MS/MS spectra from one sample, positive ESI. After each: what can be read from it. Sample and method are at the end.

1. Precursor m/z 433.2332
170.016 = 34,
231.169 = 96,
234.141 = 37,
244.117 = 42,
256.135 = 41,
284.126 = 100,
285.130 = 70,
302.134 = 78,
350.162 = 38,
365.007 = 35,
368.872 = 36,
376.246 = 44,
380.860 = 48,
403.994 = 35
Ion formula C18H33N4O8+; adduct and structure open. This scan alone may not settle the call. RT = 2.4 min

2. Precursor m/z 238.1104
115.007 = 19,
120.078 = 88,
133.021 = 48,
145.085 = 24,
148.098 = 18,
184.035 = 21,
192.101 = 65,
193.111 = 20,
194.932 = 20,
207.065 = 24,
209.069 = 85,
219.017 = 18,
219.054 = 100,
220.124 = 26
Best ion formula, uncertain: C12H16NO4+. This scan alone may not settle the call. RT = 2.8 min

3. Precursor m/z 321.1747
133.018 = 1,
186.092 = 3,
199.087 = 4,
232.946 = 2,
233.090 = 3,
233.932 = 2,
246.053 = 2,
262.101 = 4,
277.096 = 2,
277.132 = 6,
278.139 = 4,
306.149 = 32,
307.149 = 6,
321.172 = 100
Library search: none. Ranked ion formulas (unconfirmed): C18H26ClN2O+ 0.08. Mass differences fit C3H9N to 262.101. RT = 3.5 min

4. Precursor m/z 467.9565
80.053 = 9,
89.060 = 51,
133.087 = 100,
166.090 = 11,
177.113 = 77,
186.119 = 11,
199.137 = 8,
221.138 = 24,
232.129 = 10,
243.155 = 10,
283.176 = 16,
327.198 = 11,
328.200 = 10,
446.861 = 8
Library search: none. No confident formula. Fragments with one fitting formula: 89.060 C4H9O2+. Often a marker: 89.060 (polyethylene glycol unit); isomers are possible. RT = 3.8 min

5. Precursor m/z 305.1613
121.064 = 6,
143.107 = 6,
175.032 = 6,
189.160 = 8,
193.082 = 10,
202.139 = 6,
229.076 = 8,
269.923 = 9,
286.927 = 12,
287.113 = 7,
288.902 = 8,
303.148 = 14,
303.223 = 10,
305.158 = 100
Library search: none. No confident formula. Mass differences fit C6H10O5 to 143.107. RT = 4.1 min

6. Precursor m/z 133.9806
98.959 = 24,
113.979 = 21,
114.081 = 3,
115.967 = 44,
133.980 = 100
Reads as inorganic or metal-containing ion. This scan alone may not settle the call. RT = 4.1 min

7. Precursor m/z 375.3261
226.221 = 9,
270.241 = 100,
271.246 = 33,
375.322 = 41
Best ion formula, uncertain: C20H43N2O4+. This scan alone may not settle the call. RT = 4.5 min.
Fragment ions: 270.241: C16H32NO2+; 375.322: precursor
Possible structures for C20H42N2O4 [M+H]+ (probability): 0.32 CCCCCCCCCCCC(=O)N(CCO)CCN(CCO)CCO; 0.68 not listed

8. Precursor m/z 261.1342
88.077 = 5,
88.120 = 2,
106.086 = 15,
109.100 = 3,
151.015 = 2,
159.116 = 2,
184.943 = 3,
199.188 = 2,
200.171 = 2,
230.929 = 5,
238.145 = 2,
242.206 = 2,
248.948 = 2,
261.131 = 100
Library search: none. No confident formula. Fragments with one fitting formula: 106.086 C4H12NO2+, 88.077 C4H10NO+. RT = 4.5 min

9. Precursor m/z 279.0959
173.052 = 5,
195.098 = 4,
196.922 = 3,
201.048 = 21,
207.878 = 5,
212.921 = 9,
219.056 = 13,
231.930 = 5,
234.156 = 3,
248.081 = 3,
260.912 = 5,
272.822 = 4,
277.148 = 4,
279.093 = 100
[M+H]+ of C18H15OP; best candidate, uncertain: Triphenylphosphine oxide, O=P(c1ccccc1)(c1ccccc1)c1ccccc1. RT = 4.5 min

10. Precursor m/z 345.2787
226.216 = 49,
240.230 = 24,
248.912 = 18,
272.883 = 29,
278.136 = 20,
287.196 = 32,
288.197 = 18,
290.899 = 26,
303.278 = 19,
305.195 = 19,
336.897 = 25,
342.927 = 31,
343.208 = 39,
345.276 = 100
Best ion formula, uncertain: C18H37N2O4+. This scan alone may not settle the call. Some main peaks are unassigned, so the spectrum may be mixed. RT = 4.6 min

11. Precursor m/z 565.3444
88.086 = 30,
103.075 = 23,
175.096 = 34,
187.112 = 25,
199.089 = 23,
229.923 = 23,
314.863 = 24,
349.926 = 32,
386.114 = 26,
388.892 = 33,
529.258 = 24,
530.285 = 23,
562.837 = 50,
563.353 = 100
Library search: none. No confident formula. Fragments with one fitting formula: 88.086 C3H10N3+. RT = 4.7 min

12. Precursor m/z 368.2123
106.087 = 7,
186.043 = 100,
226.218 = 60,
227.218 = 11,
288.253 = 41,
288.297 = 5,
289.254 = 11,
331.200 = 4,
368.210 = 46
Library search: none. No confident formula. Mass differences fit SO3 to 288.253. Fragments with one fitting formula: 106.087 C4H12NO2+. RT = 4.9 min

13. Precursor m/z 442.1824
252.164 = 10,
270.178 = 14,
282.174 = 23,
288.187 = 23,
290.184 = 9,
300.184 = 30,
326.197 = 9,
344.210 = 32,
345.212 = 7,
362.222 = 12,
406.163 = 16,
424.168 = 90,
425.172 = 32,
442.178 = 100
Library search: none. Ranked ion formulas (unconfirmed): C23H28N3O4S+ 0.10. Mass differences fit 2 H2O to 406.163. RT = 5.0 min

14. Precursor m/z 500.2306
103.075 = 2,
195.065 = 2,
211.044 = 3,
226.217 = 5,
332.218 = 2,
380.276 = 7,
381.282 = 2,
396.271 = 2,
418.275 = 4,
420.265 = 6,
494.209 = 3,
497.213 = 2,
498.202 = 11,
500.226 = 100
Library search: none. No confident formula. Mass differences fit HPO3 to 420.265. RT = 5.0 min

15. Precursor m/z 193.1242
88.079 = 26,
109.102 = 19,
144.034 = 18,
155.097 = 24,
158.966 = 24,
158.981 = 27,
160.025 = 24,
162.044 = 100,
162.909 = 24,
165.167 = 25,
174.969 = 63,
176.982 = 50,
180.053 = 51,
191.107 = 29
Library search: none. No confident formula. Fragments with one fitting formula: 109.102 C8H13+. RT = 5.2 min

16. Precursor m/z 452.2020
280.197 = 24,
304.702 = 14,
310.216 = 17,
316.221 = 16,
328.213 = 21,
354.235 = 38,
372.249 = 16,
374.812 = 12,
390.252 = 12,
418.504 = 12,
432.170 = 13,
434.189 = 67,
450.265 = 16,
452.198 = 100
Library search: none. Ranked ion formulas (unconfirmed): C25H30N3O3S+ 0.13. Mass differences fit H2O to 434.189. RT = 5.6 min

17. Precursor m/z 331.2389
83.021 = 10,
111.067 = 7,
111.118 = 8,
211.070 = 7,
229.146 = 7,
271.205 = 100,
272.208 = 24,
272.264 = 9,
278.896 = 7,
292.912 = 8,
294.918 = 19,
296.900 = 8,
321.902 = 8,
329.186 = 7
Best ion formula, uncertain: C20H31N2O2+. RT = 5.7 min.
Fragment ions: 111.118: C8H15+; 271.205: C19H27O+

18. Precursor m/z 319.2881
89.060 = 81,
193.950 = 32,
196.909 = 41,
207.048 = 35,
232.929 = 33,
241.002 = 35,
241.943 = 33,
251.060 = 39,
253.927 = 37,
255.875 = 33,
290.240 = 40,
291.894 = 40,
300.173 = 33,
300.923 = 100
Best ion formula, uncertain: C18H39O4+. This scan alone may not settle the call. Some main peaks are unassigned, so the spectrum may be mixed. RT = 6.1 min

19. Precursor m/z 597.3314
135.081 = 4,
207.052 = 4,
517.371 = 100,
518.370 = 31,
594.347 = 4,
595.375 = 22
Tentatively CCCCCCCCCCCCOCCOCCOCCOCCOCCOCCOCCOS(=O)(=O)O or a related isomer (C26H54O11S, [M+Na]+). This scan alone may not settle the call. RT = 6.4 min.
Fragment ions: 135.081: C9H11O+; 207.052: C7H11O7+; 517.371: C26H54NaO8+
Possible structures for C26H54O11S [M+Na]+ (probability): 0.58 CCCCCCCCCCCCOCCOCCOCCOCCOCCOCCOCCOS(=O)(=O)O; 0.42 not listed

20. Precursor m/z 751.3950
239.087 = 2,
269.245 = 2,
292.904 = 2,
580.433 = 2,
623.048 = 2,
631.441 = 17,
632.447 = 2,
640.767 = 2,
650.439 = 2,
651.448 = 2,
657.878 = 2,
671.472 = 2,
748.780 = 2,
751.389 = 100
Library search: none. No confident formula. RT = 6.4 min

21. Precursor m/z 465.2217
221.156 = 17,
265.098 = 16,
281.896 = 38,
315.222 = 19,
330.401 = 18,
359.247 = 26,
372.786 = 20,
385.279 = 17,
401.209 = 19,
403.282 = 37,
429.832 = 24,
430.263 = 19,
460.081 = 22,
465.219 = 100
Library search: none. No confident formula. Mass differences fit CH2O2 + H2O to 401.209. RT = 7.1 min

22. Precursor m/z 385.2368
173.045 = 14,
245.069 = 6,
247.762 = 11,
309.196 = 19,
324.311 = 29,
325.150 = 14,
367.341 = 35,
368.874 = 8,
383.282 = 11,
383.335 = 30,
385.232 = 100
Ion formula C22H34NaO4+; adduct and structure open. This ion alone may not settle the call. RT = 7.9 min

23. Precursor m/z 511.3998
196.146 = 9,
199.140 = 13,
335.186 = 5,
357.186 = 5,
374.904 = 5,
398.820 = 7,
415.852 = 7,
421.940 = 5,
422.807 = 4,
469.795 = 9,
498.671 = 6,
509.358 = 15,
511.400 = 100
Best ion formula, uncertain: C28H56NaO6+. This ion alone may not settle the call. RT = 8.1 min

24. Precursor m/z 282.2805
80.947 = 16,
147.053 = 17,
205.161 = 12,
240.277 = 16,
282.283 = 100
Best ion formula, uncertain: C18H36NO+. RT = 9.8 min

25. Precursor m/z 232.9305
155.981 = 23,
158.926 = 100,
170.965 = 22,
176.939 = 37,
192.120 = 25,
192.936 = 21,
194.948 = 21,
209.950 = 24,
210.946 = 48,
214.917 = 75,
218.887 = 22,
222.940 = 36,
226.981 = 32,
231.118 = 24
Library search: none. No confident formula. RT = 10.0 min

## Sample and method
Source: Homo sapiens
Acquired on: maXis
Material: facial skin swab
Extract: ethanol-water 1:1
Method: C18 reverse phase, ESI positive, maXis
Clinical group: healthy
Data set: Shiseido skin samples
